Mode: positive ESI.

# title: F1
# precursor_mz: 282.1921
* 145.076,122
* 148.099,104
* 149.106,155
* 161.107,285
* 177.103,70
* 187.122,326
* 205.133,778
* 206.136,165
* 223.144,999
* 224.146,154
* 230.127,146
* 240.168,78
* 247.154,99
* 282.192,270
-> Ion formula probably C13H24N5O2+. (p = 0.65). Eluted at 2.8 min.
Peak assignments: m/z 282.192 C13H24N5O2+ (precursor) | m/z 247.154 C13H19N4O+ (H2O + NH3 lost) | m/z 223.144 C12H19N2O2+ (CH5N3 lost) | m/z 205.133 C12H17N2O+ (CH7N3O lost) | m/z 187.122 C12H15N2+ (CH9N3O2 lost) | m/z 177.103 C10H13N2O+ | m/z 161.107 C10H13N2+ | m/z 149.106 C9H13N2+ | m/z 148.099 C9H12N2+• | m/z 145.076 C9H9N2+

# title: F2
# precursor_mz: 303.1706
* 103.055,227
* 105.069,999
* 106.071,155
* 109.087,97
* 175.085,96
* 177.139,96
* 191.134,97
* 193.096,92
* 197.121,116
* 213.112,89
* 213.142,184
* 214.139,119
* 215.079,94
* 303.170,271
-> Likely formula C17H22N2O3 ([M+H]+, ion C17H23N2O3+). (p = 0.81). Eluted at 2.9 min.
Peak assignments: m/z 303.170 C17H23N2O3+ (precursor) | m/z 197.121 C14H15N+• | m/z 193.096 C10H13N2O2+ | m/z 177.139 C11H17N2+ | m/z 105.069 C8H9+ | m/z 103.055 C8H7+

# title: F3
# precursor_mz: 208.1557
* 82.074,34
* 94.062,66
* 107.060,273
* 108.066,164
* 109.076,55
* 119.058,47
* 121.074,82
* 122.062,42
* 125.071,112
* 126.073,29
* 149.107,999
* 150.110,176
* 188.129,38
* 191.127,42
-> Ion formula probably C10H18N5+. The call may need more than this one scan. (p = 0.73). Eluted at 3.0 min.
Peak assignments: m/z 149.107 C9H13N2+ (CH5N3 lost) | m/z 109.076 C6H9N2+ (C4H9N3 lost) | m/z 107.060 C6H7N2+

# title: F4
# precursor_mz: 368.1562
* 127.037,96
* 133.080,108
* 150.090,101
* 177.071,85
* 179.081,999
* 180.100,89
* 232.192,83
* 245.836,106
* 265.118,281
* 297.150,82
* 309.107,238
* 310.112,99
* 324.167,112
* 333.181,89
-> Neutral losses: CO2 to 324.167. Formula: undetermined. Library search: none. Eluted at 3.2 min.

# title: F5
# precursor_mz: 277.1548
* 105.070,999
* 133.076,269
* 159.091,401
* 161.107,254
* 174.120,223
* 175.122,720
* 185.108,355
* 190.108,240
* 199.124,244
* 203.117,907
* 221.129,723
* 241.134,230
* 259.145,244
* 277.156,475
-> Ion formula probably C15H21N2O3+. (p = 0.67). Eluted at 3.2 min.
Peak assignments: m/z 277.156 C15H21N2O3+ (precursor) | m/z 259.145 C15H19N2O2+ (H2O lost) | m/z 241.134 C15H17N2O+ (2 H2O lost) | m/z 221.129 C12H17N2O2+ (C3H4O lost) | m/z 203.117 C12H15N2O+ (C3H6O2 lost) | m/z 199.124 C13H15N2+ (C2H6O3 lost) | m/z 185.108 C12H13N2+ (C3H8O3 lost) | m/z 175.122 C11H15N2+ | m/z 161.107 C10H13N2+ | m/z 159.091 C10H11N2+ | m/z 133.076 C8H9N2+ | m/z 105.070 C8H9+

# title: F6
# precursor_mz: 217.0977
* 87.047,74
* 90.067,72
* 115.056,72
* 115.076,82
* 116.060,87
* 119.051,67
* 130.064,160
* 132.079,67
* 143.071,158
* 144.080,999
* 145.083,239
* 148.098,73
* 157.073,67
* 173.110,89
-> Likely formula C12H12N2O2 ([M+H]+, ion C12H13N2O2+). Likely class: Indoles and derivatives. (p = 0.86). Eluted at 3.2 min.
Candidates for C12H12N2O2 [M+H]+, with the chance of each: N-[2-(1H-indol-3-yl)ethyl]-2-oxoacetamide, O=CC(=O)NCCc1c[nH]c2ccccc12, p=10% | other, p=90%
Peak assignments: m/z 144.080 C10H10N+ (C2H3NO2 lost) | m/z 130.064 C9H8N+ (C3H5NO2 lost)

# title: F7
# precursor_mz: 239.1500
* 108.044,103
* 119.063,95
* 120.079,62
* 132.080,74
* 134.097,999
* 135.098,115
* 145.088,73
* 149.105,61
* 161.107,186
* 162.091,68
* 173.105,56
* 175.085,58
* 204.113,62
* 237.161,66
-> Ion formula probably C11H19N4O2+. The call may need more than this one scan. (p = 0.53). Eluted at 3.3 min.
Peak assignments: m/z 204.113 C11H14N3O+ (H2O + NH3 lost) | m/z 175.085 C10H11N2O+ (CH8N2O lost) | m/z 162.091 C10H12NO+ (CH7N3O lost) | m/z 161.107 C10H13N2+ (CH6N2O2 lost) | m/z 134.097 C9H12N+ | m/z 132.080 C9H10N+ | m/z 108.044 C6H6NO+

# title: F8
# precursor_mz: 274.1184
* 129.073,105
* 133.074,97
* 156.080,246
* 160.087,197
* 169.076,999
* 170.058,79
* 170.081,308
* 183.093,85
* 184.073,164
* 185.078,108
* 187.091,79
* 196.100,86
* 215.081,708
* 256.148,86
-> Likely formula C14H15N3O3 ([M+H]+, ion C14H16N3O3+). (p = 0.83). Eluted at 3.6 min.
Candidates for C14H15N3O3 [M+H]+, with the chance of each: NC(=O)CC1NC(C(=O)O)Cc2c1[nH]c1ccccc21 (in silico), p=20% | other, p=80%
Peak assignments: m/z 215.081 C12H11N2O2+ (C2H5NO lost) | m/z 185.078 C7H11N3O3+• | m/z 169.076 C11H9N2+ | m/z 160.087 C9H10N3+ | m/z 156.080 C11H10N+

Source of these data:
Organism: Solanum tuberosum
Mass spectrometer: maXis Impact
Material: potato tuber
Strain: Atlantic
Flesh color: White
Method: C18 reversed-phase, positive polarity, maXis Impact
Treatment: Chips
Project: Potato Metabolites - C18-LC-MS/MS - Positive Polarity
